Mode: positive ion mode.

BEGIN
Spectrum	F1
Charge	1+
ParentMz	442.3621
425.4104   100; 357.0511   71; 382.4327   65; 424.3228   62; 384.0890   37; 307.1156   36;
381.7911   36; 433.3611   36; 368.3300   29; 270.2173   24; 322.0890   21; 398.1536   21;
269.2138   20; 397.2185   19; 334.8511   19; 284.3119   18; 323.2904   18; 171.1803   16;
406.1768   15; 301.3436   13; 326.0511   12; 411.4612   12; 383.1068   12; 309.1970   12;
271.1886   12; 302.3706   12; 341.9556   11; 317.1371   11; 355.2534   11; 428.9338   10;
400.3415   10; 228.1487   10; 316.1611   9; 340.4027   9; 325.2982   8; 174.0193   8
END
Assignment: Mass differences fit C2H8NO4P to 301.3436. Retention time: 2167 s.

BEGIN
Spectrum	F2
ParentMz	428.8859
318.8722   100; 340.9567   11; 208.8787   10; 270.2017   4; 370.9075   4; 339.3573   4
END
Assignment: Reads as inorganic or metal-containing ion. A better scan would help confirm this. Retention time: 2186 s.

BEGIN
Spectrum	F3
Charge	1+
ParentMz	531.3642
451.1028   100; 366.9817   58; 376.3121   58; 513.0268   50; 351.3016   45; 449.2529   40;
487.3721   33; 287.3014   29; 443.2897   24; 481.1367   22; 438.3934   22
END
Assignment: Mass differences fit CO2 to 487.3721, C6H12O6 to 351.3016. Retention time: 2261 s.

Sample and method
Sample origin: Homo sapiens
Acquired on: LTQ Orbitrap Velos
Preparation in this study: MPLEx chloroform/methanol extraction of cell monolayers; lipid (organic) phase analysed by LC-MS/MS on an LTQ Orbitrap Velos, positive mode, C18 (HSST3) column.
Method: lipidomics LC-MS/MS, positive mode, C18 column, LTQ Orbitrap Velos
Time: 7 h
Strain: Calu-3
Material: cultured lung cells, lipid extract
Treatment: pandemic H1N1 influenza virus (Cal04)
Extract: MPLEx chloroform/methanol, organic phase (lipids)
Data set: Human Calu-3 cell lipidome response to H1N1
Keywords: omics, lipidomics, H7N9
